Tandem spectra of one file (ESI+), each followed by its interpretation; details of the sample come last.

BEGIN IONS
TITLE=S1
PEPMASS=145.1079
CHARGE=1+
145.108 22 C5H13N4O+ precursor
128.081 29 C5H10N3O+ (NH3 lost)
86.060 100 C4H8NO+ (piece *CCCC(N)=O)
END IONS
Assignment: [M+H]+ of C5H12N4O, probably 4-guanidinobutanamide, NC(=O)CCCN=C(N)N. Class: Carboxylic acids and derivatives. (p = 0.86). Retention 18 s.
Chance of each structure for C5H12N4O [M+H]+: 4-guanidinobutanamide, NC(=O)CCCN=C(N)N (86%); 4-(hydrazinylmethylideneamino)butanamide, NN=CNCCCC(N)=O (4%); something else (10%)

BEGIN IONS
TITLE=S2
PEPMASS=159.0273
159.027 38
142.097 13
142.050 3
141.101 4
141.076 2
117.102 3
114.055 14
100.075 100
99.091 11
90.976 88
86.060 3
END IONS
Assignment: The ion is C5H4N4NaO+. This ion alone may not settle the call. Some main peaks are unassigned, so the spectrum may be mixed. Retention 20 s.

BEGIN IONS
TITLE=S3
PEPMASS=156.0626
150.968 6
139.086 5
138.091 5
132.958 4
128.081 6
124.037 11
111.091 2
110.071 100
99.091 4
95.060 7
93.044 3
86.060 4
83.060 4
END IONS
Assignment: Ion formula probably C5H11NNaO3+. This ion alone may not settle the call. Retention 21 s.

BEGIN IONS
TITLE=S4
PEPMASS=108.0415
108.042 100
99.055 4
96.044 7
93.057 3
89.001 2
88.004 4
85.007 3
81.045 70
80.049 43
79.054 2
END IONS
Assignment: Formula: undetermined. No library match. Retention 22 s.

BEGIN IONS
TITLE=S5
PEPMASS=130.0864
130.086 8 C6H12NO2+ precursor
112.087 66
98.071 13
88.075 5 C4H10NO+ (C2H2O lost)
87.019 5
84.081 5 C5H10N+ (CH2O2 lost)
84.044 100 C4H6NO+ (C2H6O lost)
END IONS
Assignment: Likely formula C6H11NO2 ([M+H]+, ion C6H12NO2+). (p = 0.85). Retention 22 s.

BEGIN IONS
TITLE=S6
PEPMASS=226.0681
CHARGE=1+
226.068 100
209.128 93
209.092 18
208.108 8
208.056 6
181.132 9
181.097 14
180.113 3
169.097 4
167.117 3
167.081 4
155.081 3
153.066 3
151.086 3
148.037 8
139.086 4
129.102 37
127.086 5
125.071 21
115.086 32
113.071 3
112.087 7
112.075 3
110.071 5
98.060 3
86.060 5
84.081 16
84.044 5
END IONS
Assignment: By mass alone: 86.060 C4H8NO+, 84.081 C5H10N+, 84.044 C4H6NO+. Often a marker: 84.081 (lysine or pipecolate immonium); isomers are possible. Formula: undetermined. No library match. Retention 23 s.

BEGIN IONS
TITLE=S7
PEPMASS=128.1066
128.107 100 C7H14NO+ precursor
118.035 5
114.055 6
113.963 10
111.080 2
111.055 8
111.044 3
110.096 11 C7H12N+ (H2O lost)
110.060 34
105.003 10
100.086 5
100.075 39 C5H10NO+ (C2H4 lost)
100.024 11
99.055 3
96.080 4 C6H10N+ (CH4O lost)
96.044 10
90.947 6
86.992 2
86.060 75 C4H8NO+ (C3H6 lost)
85.065 4 C5H9O+ (C2H5N lost)
84.081 41 C5H10N+ (C2H4O lost)
84.056 3
84.044 5 C4H6NO+ (C3H8 lost)
83.086 2
83.068 3
83.060 6
83.049 7 C5H7O+ (C2H7N lost)
82.065 25 C5H8N+ (C2H6O lost)
END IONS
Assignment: Likely formula C7H13NO ([M+H]+, ion C7H14NO+). (p = 0.74). Retention 23 s.

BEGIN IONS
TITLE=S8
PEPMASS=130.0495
130.050 21 C5H8NO3+ precursor
112.087 64
98.071 12
88.075 9
87.019 6
84.081 5
84.044 100 C4H6NO+ (CH2O2 lost)
END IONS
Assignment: [M+H]+ of C5H7NO3, probably Pyroglutamic acid, O=C1CCC(C(=O)O)N1. Class: Carboxylic acids and derivatives. (p = 0.76). Retention 23 s.
Chance of each structure: Pyroglutamic acid, O=C1CCC(C(=O)O)N1 as [M+H]+ (76%); glutamic acid, NC(CCC(=O)O)C(=O)O as [M+H-H2O]+ (5%); something else (19%)

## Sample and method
Organism: Homo sapiens
Mass spectrometer: Q Exactive
This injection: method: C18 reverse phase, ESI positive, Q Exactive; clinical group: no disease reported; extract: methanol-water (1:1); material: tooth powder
Data set: phase2 1000 teeth
Accession: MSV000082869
